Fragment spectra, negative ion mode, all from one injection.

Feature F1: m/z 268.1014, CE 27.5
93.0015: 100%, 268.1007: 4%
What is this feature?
C13H18NO3S-; most likely C13H19NO3S as [M-H]-. No structure assigned. Confidence 0.83.
Peak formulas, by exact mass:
  93.0015 C2H5O2S- (loss of C11H13NO)
  268.1007 C13H18NO3S- precursor

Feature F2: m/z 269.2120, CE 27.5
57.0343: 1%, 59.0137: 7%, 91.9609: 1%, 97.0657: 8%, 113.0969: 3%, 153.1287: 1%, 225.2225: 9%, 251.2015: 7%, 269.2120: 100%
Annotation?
[M-H]- of C16H30O3; best candidate, uncertain: 7-Keto palmitic acid, CCCCCCCCCC(=O)CCCCCC(=O)O. Confidence 0.52.
Candidates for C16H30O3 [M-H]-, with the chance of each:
  7-Keto palmitic acid, CCCCCCCCCC(=O)CCCCCC(=O)O (52%)
  11-Oxohexadecanoic acid, CCCCCC(=O)CCCCCCCCCC(=O)O (4%)
  something else (44%)
Peak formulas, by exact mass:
  57.0343 C3H5O-
  59.0137 C2H3O2-
  97.0657 C6H9O- (loss of C10H20O2)
  113.0969 C7H13O- (loss of C9H16O2)
  153.1287 C10H17O- (loss of C6H12O2)
  225.2225 C15H29O- (loss of CO2)
  251.2015 C16H27O2- (loss of H2O)
  269.2120 C16H29O3- precursor

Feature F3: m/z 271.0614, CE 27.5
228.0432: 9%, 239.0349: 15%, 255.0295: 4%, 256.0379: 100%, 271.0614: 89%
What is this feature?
[M-H]- of C15H12O5; a weak lead is Rubrofusarin, COc1cc(O)c2c(O)c3c(=O)cc(C)oc3cc2c1 or something close to it. Confidence 0.54.
Candidates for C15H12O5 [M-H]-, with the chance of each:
  Rubrofusarin, COc1cc(O)c2c(O)c3c(=O)cc(C)oc3cc2c1 (12%)
  alternariol monomethyl ether, COc1cc(O)c2c(=O)oc3cc(O)cc(C)c3c2c1 (7%)
  Toralactone, COc1cc(O)c2c(O)c3c(=O)oc(C)cc3cc2c1 (6%)
  COc1cc(=O)cc2cc3oc(C)cc(O)c3c(O)c12 (4%)
  something else (71%)
Peak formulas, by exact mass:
  256.0379 C14H8O5-•
  271.0614 C15H11O5- precursor

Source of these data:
Study organism: Oryza sativa
Instrument: Q Exactive
Study: Reference metabolome of Oryza sativa, several tissues, redundant spectra removed
